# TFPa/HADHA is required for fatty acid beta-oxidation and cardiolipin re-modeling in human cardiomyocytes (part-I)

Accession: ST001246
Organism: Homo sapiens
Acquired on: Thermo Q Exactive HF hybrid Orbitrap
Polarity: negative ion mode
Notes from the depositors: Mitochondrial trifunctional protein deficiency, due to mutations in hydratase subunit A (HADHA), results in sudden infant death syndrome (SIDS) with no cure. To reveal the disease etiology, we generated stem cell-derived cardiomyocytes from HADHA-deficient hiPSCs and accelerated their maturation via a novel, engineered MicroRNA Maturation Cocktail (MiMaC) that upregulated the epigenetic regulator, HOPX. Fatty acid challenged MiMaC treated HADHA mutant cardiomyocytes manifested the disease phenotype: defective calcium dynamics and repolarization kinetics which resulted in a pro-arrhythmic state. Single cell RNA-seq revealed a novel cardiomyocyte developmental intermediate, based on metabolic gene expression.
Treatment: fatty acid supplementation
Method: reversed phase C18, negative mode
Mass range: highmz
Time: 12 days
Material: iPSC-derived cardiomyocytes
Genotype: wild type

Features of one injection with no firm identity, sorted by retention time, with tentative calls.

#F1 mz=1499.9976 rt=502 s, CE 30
78.9578 282
152.9949 382 C3H6O5P-
279.2329 999 C18H31O2-
304.2402 105 C20H32O2-•
305.2477 41 C20H33O2-
331.2639 94 C22H35O2-
415.2244 131 C21H36O6P-
747.4905 45
Which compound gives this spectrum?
A weak lead: CL 76:10, C85H146O17P2, [M-H]-. A better scan would help confirm this. Estimated probability 0.69.

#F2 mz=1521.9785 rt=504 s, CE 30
74.0863 89
80.6251 84
112.7706 87
152.9946 142
227.6907 87
234.8692 91
257.8065 94
279.2329 999 C18H31O2-
304.2545 405
711.0929 150
1303.0612 103
Best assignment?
A weak lead: CL 76:10, C85H146O17P2, [M+Na-2H]-. Another ion of the same compound would help confirm this. Estimated probability 0.68.

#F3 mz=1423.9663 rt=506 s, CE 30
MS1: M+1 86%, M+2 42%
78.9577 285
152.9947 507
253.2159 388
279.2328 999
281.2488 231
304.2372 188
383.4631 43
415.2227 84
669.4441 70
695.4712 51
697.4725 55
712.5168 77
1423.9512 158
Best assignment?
Ion formula probably C79H141O17P2-. A better scan would help confirm this.

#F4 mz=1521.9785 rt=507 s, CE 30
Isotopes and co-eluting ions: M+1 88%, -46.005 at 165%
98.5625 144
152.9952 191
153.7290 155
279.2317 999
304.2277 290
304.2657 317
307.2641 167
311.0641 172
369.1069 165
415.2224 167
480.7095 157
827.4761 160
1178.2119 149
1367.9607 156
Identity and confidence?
Ion formula probably C85H144NaO17P2-. Another ion of the same compound would help confirm this.

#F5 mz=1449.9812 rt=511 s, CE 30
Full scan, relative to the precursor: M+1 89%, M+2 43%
78.9577 294
152.9948 385 C3H6O5P-
279.2329 999 C18H31O2-
281.2486 251 C18H33O2-
415.2259 157
433.2361 61 C21H38O7P-
695.4672 108
697.4833 103
1449.9879 80 C81H143O17P2- (precursor)
Best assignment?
Ion formula probably C81H143O17P2-. A better scan would help confirm this. Estimated probability 0.70.

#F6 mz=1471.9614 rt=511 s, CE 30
78.9576 82
152.9947 220
279.2330 999 C18H31O2-
281.2487 250 C18H33O2-
304.2526 59
415.2245 106
853.4370 71
855.4505 72
1471.9583 103 C81H142NaO17P2- (precursor)
What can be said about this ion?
Ion formula probably C81H142NaO17P2-. Another ion of the same compound would help confirm this. Estimated probability 0.70.

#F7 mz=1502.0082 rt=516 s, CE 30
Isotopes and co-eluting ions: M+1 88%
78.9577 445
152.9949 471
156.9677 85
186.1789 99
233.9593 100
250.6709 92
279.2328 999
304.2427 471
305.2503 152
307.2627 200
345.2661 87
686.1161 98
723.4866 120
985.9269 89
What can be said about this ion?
A weak lead: CL 76:10, C85H146O17P2, [M-H]-. The selected precursor is its M+2 isotope peak. Estimated probability 0.50.

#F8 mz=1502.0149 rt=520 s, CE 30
78.9576 350
152.9948 354 C3H6O5P-
279.2328 999 C18H31O2-
304.2326 170
304.2758 52
305.2493 55 C20H33O2-
307.2628 65 C20H35O2-
333.2817 59
415.2234 150 C21H36O6P-
433.2384 42 C28H33O4-
695.4767 50
What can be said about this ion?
Ion formula probably C85H147O17P2-. Estimated probability 0.55.

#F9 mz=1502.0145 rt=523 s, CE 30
78.9577 385
114.4770 41
152.9948 459
279.2330 999 C18H31O2-
281.2495 73 C18H33O2-
284.7668 41
304.2378 174
333.2807 144 C22H37O2-
415.2275 186 C28H31O3-
533.2708 41
695.4658 82
711.1258 46
749.5181 53
752.0870 45
What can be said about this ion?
Ion formula probably C85H147O17P2-. Estimated probability 0.55.

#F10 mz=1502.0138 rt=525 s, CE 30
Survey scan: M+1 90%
77.1418 59
78.9578 316
142.9464 63
152.9948 447
232.0434 66
279.2321 999 C18H31O2-
281.2476 75 C18H33O2-
304.2355 218
304.2704 83
363.3132 66 C20H43O5-
415.2293 113 C28H31O3-
467.6114 60
537.6450 70
1426.2091 62
Annotation?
Ion formula probably C85H147O17P2-. Estimated probability 0.55.

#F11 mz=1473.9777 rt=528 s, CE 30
78.9577 94
152.9950 260 C3H6O5P-
279.2329 999 C18H31O2-
281.2482 781 C18H33O2-
304.2407 254 C20H32O2-•
327.8513 45
342.1855 46
415.2261 75
855.4482 92
1144.1471 59
1473.9620 242
Best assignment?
Ion formula probably C83H143O17P2-. Estimated probability 0.64.

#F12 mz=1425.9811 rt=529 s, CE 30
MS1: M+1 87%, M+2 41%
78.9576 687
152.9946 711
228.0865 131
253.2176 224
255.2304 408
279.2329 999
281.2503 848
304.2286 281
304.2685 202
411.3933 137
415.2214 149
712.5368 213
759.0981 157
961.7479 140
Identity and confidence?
Ion formula probably C79H143O17P2-. A better scan would help confirm this.

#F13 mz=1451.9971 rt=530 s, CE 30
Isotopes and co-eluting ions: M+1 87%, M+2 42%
78.9577 357
96.9685 59
152.9948 497 C3H6O5P-
279.2328 999 C18H31O2-
281.2485 604 C18H33O2-
415.2254 133 C21H36O6P-
417.2425 80
433.2369 63
697.4823 151
1451.9891 94 C81H145O17P2- (precursor)
Identity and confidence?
Ion formula probably C81H145O17P2-. Estimated probability 0.66.

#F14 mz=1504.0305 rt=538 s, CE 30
78.9577 176
107.9788 181
152.9954 207 C3H6O5P-
157.5580 156
279.2327 999 C18H31O2-
304.2314 731
370.1295 170
437.6359 159
558.9390 153
640.8116 159
650.9323 195
763.5084 166
1369.6526 196
Best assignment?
A weak lead: CL 76:8, C85H150O17P2, [M-H]-. Estimated probability 0.55.

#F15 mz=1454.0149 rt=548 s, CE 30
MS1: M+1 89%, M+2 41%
78.9579 359
152.9947 545
255.2317 74 C16H31O2-
279.2327 525 C18H31O2-
281.2484 999 C18H33O2-
304.2241 73
304.2646 99
415.2271 69
417.2423 47
439.9536 41
697.4821 154
699.5063 55
1454.0250 125 C81H147O17P2- (precursor)
What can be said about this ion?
C81H147O17P2-; most likely C81H148O17P2 as [M-H]-. No structure assigned. Likely class: Glycerophospholipids. A better scan would help confirm this. Estimated probability 0.72.
